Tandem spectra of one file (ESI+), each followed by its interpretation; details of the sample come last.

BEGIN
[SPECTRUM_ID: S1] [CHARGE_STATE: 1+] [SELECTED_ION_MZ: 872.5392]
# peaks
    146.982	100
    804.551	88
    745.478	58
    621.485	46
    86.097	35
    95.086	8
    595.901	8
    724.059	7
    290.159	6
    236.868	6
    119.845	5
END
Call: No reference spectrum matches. No formula scored well. Low-mass fragments fit 95.086 C7H11+, 86.097 C5H12N+. Possible markers: 86.097 (leucine or isoleucine immonium). Observed at 7.3 min.

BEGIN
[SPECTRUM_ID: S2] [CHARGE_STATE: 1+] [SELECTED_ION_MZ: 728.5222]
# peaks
    599.503	100 "C39H67O4+ (loss of CH8NO4P)"
    81.070	28 "C6H9+"
    95.086	26 "C7H11+"
    109.101	12 "C8H13+"
    93.070	11 "C7H9+"
    263.237	9 "C18H31O+"
    123.117	8 "C9H15+"
    121.101	8 "C9H13+"
    133.101	8 "C10H13+"
    79.054	7 "C6H7+"
    397.385	5 "C29H49+"
    107.085	4 "C8H11+"
    147.117	4
    135.117	4
    91.054	4
    447.343	3
    169.026	3
    161.132	3
    119.085	3
    337.271	3
    163.148	3
    137.133	3
END
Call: Likely CCCCCC=CCC=CCCCCCCCC(=O)OCC(COP(=O)(O)OC)OC(=O)CCCCCCCC=CCC=CCCCCC or a close isomer (C40H71O8P, [M+NH4]+). Observed at 7.2 min.
Structure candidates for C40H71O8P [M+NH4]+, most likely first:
  CCCCCC=CCC=CCCCCCCCC(=O)OCC(COP(=O)(O)OC)OC(=O)CCCCCCCC=CCC=CCCCCC: 0.74
  CCC=CCC=CCC=CCCCCCCCCCC(=O)OC(COC(=O)CCCCCCCC=CCCCCCC)COP(=O)(O)OC: 0.03
  something else: 0.23

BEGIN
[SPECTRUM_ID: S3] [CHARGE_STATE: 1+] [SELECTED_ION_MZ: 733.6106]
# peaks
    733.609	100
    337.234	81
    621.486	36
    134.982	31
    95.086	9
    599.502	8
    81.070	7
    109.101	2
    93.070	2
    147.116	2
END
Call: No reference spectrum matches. No formula scored well. Low-mass fragments fit 95.086 C7H11+, 81.070 C6H9+. Observed at 7.3 min.

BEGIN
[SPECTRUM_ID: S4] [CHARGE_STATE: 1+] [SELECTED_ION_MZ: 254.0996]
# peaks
    172.097	100 "C8H14NO3+ (loss of C2H3NaO2)"
    87.044	54 "C4H7O2+ (loss of C6H10NNaO3)"
    254.100	13 "C10H17NNaO5+ precursor"
    194.079	6 "C8H13NNaO3+ (loss of C2H4O2)"
    186.113	4
    86.060	3
END
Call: Tentatively 2-[acetyl(2-acetyloxyethyl)amino]ethyl acetate, CC(=O)OCCN(CCOC(C)=O)C(C)=O (C10H17NO5, [M+Na]+). Observed at 7.3 min.
Structure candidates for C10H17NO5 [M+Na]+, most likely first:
  2-[acetyl(2-acetyloxyethyl)amino]ethyl acetate, CC(=O)OCCN(CCOC(C)=O)C(C)=O: 0.65
  something else: 0.35

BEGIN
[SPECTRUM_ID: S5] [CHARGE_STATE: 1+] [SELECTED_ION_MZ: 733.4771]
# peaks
    337.234	100 "C18H34NaO4+"
    621.486	63
    134.982	57 "CH5NaO4P+"
    733.474	26 "C40H71NaO8P+ precursor"
    81.070	10 "C6H9+"
    95.086	8 "C7H11+"
    599.500	7
    93.070	4
    453.235	3
    121.101	3
    105.070	3
    576.511	2
    109.101	2
END
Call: [M+Na]+ of C40H71O8P; a weak lead is CCCCCC=CCC=CCCCCCCCC(=O)OCC(COP(=O)(O)OC)OC(=O)CCCCCCCC=CCC=CCCCCC or something close to it. Observed at 7.3 min.
Structure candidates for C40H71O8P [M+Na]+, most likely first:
  CCCCCC=CCC=CCCCCCCCC(=O)OCC(COP(=O)(O)OC)OC(=O)CCCCCCCC=CCC=CCCCCC: 0.58
  CCC=CCC=CCC=CCCCCCCCCCC(=O)OC(COC(=O)CCCCCCCC=CCCCCCC)COP(=O)(O)OC: 0.04
  something else: 0.38

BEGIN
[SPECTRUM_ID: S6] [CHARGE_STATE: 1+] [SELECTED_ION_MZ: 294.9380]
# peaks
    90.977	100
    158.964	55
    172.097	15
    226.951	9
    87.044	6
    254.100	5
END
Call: Likely inorganic or metal-containing ion. Observed at 7.3 min.

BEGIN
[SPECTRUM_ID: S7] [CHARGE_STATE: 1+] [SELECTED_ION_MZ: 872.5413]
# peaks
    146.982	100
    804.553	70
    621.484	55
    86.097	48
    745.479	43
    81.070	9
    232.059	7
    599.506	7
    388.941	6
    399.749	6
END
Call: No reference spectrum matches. No formula scored well. Low-mass fragments fit 86.097 C5H12N+, 81.070 C6H9+. Possible markers: 86.097 (leucine or isoleucine immonium). Observed at 7.3 min.

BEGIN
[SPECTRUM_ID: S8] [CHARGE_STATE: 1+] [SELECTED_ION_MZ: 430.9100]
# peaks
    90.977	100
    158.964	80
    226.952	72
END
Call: Likely inorganic or metal-containing ion. Observed at 7.3 min.

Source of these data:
Sample origin: Zea mays, Bacillus subtilis
Acquired on: Q-Exactive
Preparation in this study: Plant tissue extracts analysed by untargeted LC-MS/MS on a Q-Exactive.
This injection: time: time point T1; material: seed
Project: Corn Time Laps II
Tags: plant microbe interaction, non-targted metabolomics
